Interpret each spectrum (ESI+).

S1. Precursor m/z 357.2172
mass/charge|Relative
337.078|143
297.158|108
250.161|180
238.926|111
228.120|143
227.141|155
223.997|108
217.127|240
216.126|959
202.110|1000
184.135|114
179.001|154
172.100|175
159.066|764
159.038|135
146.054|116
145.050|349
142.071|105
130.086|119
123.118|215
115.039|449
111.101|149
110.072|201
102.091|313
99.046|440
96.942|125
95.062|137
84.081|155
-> Small ions: 123.118 C9H15+, 95.062 C5H7N2+, 84.081 C5H10N+. Possible markers: 84.081 (lysine or pipecolate immonium). No formula scored well. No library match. Elutes at 3.7 min.

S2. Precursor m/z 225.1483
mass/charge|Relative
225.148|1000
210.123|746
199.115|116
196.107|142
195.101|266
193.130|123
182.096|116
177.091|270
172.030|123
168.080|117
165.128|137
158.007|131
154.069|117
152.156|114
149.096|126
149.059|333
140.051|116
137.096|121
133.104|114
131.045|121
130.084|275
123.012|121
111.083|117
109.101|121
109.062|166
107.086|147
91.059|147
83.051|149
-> Mass differences fit C2H4O2 to 165.128. Main product ions: 195.101 C11H15O3+, 177.091 C11H13O2+, 107.086 C8H11+. Tentative composition C13H21O3+. Much of the strong signal is not assigned to this ion. Elutes at 5.2 min.

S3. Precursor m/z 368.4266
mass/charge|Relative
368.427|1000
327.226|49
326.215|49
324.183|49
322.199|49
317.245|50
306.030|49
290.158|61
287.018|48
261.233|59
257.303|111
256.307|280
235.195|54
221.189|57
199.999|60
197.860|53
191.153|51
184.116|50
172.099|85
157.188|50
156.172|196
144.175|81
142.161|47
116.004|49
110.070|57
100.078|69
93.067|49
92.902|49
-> Tentative composition C25H54N+. A better scan would help confirm this. Elutes at 7.8 min.

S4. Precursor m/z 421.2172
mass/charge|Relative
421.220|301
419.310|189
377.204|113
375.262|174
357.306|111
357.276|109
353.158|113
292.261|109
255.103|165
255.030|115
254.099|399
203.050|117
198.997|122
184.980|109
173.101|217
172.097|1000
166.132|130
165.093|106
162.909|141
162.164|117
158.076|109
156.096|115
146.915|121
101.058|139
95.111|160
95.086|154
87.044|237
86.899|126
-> Mass differences fit C5H8 to 353.158. Small ions: 95.086 C7H11+, 87.044 C4H7O2+. No formula scored well. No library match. Elutes at 10.7 min.

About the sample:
Source given for the study: environmental samples
Instrument: maXis
Preparation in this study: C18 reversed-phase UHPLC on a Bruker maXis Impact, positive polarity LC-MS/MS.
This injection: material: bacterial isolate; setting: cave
Data set: Cave Bacteria Metabolic Profiling
Keywords: Cave Bacteria
MassIVE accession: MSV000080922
